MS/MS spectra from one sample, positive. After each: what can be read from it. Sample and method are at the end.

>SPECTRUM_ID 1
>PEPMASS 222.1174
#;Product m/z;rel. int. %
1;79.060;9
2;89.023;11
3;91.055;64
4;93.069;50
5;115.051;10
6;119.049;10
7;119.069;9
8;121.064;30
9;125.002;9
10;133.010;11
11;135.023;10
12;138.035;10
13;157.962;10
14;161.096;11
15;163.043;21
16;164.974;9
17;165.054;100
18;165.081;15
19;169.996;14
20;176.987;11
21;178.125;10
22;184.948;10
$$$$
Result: Precursor loses CO2 to 178.125, C3H9N to 163.043. No confident formula. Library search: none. It comes off at 644 s.

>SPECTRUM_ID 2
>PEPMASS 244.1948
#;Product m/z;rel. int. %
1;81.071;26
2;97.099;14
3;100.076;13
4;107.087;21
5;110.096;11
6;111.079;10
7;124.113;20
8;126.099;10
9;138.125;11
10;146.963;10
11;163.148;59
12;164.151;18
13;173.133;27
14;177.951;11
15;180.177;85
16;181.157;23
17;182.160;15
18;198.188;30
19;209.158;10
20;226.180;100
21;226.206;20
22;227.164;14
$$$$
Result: Tentatively N-Undecanoylglycine, CCCCCCCCCCC(=O)NCC(=O)O or a related isomer (C13H25NO3, [M+H]+). Likely class: Carboxylic acids and derivatives. It comes off at 645 s.
Annotated peaks: 81.071: C6H9+ (loss of C7H17NO3); 100.076: C5H10NO+ (loss of C8H16O2); 107.087: C8H11+ (loss of C5H15NO3); 110.096: C7H12N+ (loss of C6H14O3); 111.079: C7H11O+ (loss of C6H15NO2); 124.113: C8H14N+ (loss of C5H12O3); 163.148: C12H19+ (loss of CH7NO3); 173.133: C13H17+ (loss of H9NO3); 180.177: C12H22N+ (loss of CH2O2 + H2O); 181.157: C12H21O+ (loss of CH5NO2); 226.180: C13H24NO2+ (loss of H2O); 227.164: C13H23O3+ (loss of NH3)
Possible structures for C13H25NO3 [M+H]+ (probability): N-Undecanoylglycine, CCCCCCCCCCC(=O)NCC(=O)O (45%); not listed (55%)

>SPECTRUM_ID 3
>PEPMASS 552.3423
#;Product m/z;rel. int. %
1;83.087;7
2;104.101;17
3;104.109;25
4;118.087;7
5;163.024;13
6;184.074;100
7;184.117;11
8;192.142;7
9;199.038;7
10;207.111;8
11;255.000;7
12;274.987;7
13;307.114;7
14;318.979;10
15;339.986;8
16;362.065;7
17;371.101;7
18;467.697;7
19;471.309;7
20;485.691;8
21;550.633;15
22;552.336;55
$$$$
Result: Small ions: 118.087 C5H12NO2+, 83.087 C6H11+. No confident formula. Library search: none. It comes off at 664 s.

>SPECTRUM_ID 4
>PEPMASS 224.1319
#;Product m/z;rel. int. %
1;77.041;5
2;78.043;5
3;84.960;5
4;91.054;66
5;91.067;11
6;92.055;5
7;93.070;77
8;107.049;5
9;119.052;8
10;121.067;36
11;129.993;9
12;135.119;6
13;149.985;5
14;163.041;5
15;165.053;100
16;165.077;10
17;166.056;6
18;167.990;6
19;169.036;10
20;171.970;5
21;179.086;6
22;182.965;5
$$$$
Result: Composition C12H18NO3+; not identified further. This scan alone may not settle the call. It comes off at 693 s.
Annotated peaks: 77.041: C6H5+ (loss of C6H13NO3); 91.054: C7H7+ (loss of C5H11NO3); 93.070: C7H9+ (loss of C5H9NO3); 107.049: C7H7O+ (loss of C5H11NO2); 165.053: C9H9O3+ (loss of C3H9N)

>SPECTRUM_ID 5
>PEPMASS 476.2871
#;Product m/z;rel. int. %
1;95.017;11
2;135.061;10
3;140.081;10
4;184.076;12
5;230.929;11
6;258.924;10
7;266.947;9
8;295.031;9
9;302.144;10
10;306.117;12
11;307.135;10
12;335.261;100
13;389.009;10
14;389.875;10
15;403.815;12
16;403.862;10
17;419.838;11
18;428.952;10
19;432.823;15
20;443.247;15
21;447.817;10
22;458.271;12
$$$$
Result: Precursor loses H2O to 458.271, C2H8NO4P to 335.261. No confident formula. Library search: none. It comes off at 721 s.

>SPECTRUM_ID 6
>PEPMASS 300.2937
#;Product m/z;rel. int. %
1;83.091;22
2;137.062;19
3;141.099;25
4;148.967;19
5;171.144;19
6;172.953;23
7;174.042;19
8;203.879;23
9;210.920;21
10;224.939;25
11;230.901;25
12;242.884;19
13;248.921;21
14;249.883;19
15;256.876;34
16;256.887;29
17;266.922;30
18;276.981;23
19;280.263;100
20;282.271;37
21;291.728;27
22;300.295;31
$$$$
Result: Best ion formula, uncertain: C18H38NO2+. Some main peaks are unassigned, so the spectrum may be mixed. It comes off at 758 s.

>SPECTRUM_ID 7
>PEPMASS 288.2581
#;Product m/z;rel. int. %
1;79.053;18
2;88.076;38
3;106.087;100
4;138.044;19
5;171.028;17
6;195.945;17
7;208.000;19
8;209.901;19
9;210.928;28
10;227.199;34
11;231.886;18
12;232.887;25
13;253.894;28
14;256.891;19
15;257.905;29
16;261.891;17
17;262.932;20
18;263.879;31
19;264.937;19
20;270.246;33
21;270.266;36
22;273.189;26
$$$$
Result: Tentatively Lauryl diethanolamide, CCCCCCCCCCCC(=O)N(CCO)CCO or a related isomer (C16H33NO3, [M+H]+). Some main peaks are unassigned, so the spectrum may be mixed. It comes off at 785 s.

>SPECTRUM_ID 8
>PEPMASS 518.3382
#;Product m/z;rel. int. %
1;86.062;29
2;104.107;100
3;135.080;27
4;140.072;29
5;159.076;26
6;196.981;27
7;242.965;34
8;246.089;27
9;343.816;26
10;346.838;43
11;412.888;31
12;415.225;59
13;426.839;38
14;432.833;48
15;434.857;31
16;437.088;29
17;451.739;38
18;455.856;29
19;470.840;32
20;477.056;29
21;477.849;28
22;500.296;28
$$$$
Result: Small ions: 104.107 C5H14NO+, 86.062 C4H8NO+. Commonly read as 104.107 (choline), though other structures fit. No confident formula. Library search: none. It comes off at 793 s.

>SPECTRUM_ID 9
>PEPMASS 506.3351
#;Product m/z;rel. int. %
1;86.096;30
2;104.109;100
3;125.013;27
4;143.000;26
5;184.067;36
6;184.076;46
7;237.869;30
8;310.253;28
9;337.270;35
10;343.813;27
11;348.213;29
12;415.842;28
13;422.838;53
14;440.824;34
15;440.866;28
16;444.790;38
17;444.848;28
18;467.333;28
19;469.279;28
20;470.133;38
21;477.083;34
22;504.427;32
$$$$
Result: Small ions: 104.109 C5H14NO+, 86.096 C5H12N+. Commonly read as 104.109 (choline), 86.096 (leucine or isoleucine immonium), though other structures fit. No confident formula. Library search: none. It comes off at 795 s.

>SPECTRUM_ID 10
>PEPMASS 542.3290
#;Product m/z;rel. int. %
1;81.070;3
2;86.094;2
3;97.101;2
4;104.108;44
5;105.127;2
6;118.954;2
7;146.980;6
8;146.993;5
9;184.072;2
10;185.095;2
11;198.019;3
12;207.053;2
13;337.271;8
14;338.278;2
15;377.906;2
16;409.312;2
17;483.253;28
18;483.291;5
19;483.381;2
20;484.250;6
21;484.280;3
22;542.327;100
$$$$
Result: Likely the lipid LPC 18:2 (C26H50NO7P, [M+Na]+). This ion alone may not settle the call. It comes off at 813 s.
Annotated peaks: 81.070: C6H9+; 97.101: C7H13+; 104.108: C5H14NO+; 118.954: C2O4P+; 483.253: C23H41NaO7P+ (loss of C3H9N); 483.291: C26H44O6P+ (loss of H6NNaO); 542.327: C26H50NNaO7P+ precursor

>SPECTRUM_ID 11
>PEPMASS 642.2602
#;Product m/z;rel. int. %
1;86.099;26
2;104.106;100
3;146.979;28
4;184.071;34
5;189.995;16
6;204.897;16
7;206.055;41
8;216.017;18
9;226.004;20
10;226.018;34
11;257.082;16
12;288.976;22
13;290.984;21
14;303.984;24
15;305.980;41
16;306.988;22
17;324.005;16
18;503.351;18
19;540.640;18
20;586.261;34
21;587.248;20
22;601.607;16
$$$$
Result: Small ions: 104.106 C5H14NO+. Commonly read as 104.106 (choline), though other structures fit. No confident formula. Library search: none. It comes off at 816 s.

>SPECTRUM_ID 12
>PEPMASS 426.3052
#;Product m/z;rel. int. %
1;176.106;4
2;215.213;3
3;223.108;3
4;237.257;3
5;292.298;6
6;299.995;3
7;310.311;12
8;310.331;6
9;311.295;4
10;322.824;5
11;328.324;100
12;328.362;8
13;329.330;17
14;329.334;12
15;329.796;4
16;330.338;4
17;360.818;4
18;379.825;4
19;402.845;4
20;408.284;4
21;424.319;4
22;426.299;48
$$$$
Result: Precursor loses H3PO4 to 328.324. Ranked ion formulas (unconfirmed): C24H44NO3S+ 0.12. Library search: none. It comes off at 817 s.

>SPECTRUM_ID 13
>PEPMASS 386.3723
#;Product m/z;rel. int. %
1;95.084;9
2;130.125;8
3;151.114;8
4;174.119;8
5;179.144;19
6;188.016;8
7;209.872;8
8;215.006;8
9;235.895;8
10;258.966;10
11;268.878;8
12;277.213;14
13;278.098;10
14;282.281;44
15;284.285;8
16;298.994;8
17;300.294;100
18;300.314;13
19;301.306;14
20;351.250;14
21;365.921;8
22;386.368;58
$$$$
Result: Small ions: 151.114 C10H15O+. No confident formula. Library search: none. It comes off at 818 s.

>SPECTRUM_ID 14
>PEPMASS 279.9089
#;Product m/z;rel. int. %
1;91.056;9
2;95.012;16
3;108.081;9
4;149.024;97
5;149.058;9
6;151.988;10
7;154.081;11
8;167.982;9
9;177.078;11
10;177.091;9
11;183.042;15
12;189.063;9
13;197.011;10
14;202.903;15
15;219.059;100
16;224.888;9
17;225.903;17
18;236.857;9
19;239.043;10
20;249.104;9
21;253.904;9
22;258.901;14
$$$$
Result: No confident formula. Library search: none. It comes off at 822 s.

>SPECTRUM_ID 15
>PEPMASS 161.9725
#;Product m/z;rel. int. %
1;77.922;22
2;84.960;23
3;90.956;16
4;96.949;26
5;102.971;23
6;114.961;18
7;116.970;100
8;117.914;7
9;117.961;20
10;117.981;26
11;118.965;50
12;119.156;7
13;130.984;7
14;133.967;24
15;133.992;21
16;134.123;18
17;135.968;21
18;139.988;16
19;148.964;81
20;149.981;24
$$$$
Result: Precursor loses HNCO to 118.965, CO2 to 117.981. No confident formula. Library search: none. It comes off at 833 s.

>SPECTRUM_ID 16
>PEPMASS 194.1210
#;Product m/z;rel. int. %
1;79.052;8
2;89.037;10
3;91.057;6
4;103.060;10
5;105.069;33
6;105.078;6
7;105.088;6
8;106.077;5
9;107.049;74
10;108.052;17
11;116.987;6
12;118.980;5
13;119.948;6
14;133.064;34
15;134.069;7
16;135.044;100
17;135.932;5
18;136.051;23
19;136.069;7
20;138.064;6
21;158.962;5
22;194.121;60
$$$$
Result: Ranked ion formulas (unconfirmed): C11H16NO2+ 0.27. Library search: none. It comes off at 844 s.

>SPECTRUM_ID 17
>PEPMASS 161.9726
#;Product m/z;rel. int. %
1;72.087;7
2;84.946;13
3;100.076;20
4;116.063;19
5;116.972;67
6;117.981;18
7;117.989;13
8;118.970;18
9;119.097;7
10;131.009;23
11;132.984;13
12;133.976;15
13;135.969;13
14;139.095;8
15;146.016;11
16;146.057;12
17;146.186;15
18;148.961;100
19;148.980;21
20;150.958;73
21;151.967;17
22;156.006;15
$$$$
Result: Precursor loses CO to 133.976, CO2 to 117.981. No confident formula. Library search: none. It comes off at 860 s.

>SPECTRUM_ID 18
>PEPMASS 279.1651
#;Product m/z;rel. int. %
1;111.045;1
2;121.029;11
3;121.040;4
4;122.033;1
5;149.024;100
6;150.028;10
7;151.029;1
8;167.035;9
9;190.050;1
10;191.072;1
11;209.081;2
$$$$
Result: Tentatively Dibutyl phthalate, CCCCOC(=O)c1ccccc1C(=O)OCCCC or a related isomer (C16H22O4, [M+H]+). Likely class: Benzene and substituted derivatives. It comes off at 861 s.
Annotated peaks: 121.029: C7H5O2+ (loss of C9H18O2); 149.024: C8H5O3+ (loss of C8H18O); 167.035: C8H7O4+ (loss of C8H16)
Possible structures for C16H22O4 [M+H]+ (probability): Dibutyl phthalate, CCCCOC(=O)c1ccccc1C(=O)OCCCC (52%); Diisobutyl phthalate, CC(C)COC(=O)c1ccccc1C(=O)OCC(C)C (15%); MEHP, CCCCC(CC)COC(=O)c1ccccc1C(=O)O (3%); not listed (30%)

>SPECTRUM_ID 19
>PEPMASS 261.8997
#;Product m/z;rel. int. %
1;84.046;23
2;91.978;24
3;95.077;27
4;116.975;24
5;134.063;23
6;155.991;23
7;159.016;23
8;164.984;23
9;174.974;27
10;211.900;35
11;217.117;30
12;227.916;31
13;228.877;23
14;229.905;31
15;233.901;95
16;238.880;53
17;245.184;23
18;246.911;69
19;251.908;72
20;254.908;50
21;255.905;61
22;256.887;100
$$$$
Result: Precursor loses CO to 233.901. No confident formula. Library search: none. It comes off at 865 s.

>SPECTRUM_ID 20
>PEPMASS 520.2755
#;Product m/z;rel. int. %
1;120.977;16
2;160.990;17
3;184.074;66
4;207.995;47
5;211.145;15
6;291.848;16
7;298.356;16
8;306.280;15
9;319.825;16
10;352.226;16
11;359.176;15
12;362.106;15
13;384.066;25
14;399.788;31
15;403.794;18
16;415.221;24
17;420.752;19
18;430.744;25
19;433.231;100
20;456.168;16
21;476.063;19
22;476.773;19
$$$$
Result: Best ion formula, uncertain: C22H44NNaO9P+. This ion alone may not settle the call. It comes off at 868 s.

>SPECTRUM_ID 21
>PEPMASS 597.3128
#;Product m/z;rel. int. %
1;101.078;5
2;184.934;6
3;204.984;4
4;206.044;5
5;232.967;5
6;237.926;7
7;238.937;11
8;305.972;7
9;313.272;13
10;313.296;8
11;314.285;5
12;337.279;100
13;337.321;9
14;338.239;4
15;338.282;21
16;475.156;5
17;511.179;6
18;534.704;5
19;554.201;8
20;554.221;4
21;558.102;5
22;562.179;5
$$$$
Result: Best ion formula, uncertain: C27H50O12P+. This scan alone may not settle the call. It comes off at 870 s.

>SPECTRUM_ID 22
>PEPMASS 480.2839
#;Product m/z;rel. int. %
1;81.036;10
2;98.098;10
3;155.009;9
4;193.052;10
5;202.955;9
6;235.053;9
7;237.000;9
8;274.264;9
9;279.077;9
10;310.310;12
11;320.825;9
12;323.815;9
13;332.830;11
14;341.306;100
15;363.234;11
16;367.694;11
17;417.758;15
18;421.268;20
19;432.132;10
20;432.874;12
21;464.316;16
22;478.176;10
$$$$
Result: Small ions: 98.098 C6H12N+. Ranked ion formulas (unconfirmed): C22H42NO10+ 0.14. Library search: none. It comes off at 874 s.
